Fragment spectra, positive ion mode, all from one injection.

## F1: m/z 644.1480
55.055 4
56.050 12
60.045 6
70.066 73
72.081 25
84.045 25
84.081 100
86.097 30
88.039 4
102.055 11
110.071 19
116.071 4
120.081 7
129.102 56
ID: Small ions: 120.081 C8H10N+, 110.071 C5H8N3+, 102.055 C4H8NO2+, 86.097 C5H12N+, 84.081 C5H10N+, 84.045 C4H6NO+, 72.081 C4H10N+, 70.066 C4H8N+, 60.045 C2H6NO+, 56.050 C3H6N+. RT = 6.2 min

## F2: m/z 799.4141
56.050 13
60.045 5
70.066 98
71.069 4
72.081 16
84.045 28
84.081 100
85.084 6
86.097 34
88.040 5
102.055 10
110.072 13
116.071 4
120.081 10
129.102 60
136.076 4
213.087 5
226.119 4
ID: Small ions: 120.081 C8H10N+, 110.072 C5H8N3+, 102.055 C4H8NO2+, 86.097 C5H12N+, 84.081 C5H10N+, 84.045 C4H6NO+, 72.081 C4H10N+, 70.066 C4H8N+, 56.050 C3H6N+. RT = 6.1 min

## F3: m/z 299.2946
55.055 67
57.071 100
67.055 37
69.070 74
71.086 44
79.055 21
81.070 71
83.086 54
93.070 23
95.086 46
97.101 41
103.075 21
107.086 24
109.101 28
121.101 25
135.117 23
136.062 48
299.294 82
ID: Small ions: 97.101 C7H13+, 95.086 C7H11+, 93.070 C7H9+, 83.086 C6H11+, 81.070 C6H9+, 79.055 C6H7+, 71.086 C5H11+, 69.070 C5H9+, 67.055 C5H7+, 57.071 C4H9+, 55.055 C4H7+. RT = 6.6 min

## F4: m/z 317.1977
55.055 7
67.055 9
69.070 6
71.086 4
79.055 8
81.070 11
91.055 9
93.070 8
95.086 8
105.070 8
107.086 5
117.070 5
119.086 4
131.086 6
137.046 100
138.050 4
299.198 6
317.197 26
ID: Small ions: 131.086 C10H11+, 117.070 C9H9+, 105.070 C8H9+, 95.086 C7H11+, 93.070 C7H9+, 91.055 C7H7+, 81.070 C6H9+, 79.055 C6H7+, 69.070 C5H9+, 67.055 C5H7+, 55.055 C4H7+. Ranked ion formulas (unconfirmed): C17H25N4O2+ (89% of fragment height). RT = 2.7 min

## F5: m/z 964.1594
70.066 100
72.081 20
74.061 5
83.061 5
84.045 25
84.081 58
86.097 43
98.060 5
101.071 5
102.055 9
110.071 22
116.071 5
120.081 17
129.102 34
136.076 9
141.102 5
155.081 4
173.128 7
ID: Small ions: 120.081 C8H10N+, 110.071 C5H8N3+, 102.055 C4H8NO2+, 101.071 C4H9N2O+, 86.097 C5H12N+, 84.081 C5H10N+, 84.045 C4H6NO+, 72.081 C4H10N+, 70.066 C4H8N+. RT = 6.1 min

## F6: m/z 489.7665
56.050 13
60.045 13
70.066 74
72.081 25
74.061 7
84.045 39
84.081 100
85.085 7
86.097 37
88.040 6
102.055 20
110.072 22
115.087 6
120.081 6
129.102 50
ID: Small ions: 120.081 C8H10N+, 115.087 C5H11N2O+, 110.072 C5H8N3+, 102.055 C4H8NO2+, 88.040 C3H6NO2+, 86.097 C5H12N+, 84.081 C5H10N+, 84.045 C4H6NO+, 74.061 C3H8NO+, 72.081 C4H10N+, 70.066 C4H8N+, 60.045 C2H6NO+, 56.050 C3H6N+. RT = 6.3 min

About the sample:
Organism: Mus musculus
MS platform: Q Exactive Plus
Time: 10 days of treatment
Health: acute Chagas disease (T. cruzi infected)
Treatment: benznidazole
Material: large intestine tissue
Intestine segment position: B
Title: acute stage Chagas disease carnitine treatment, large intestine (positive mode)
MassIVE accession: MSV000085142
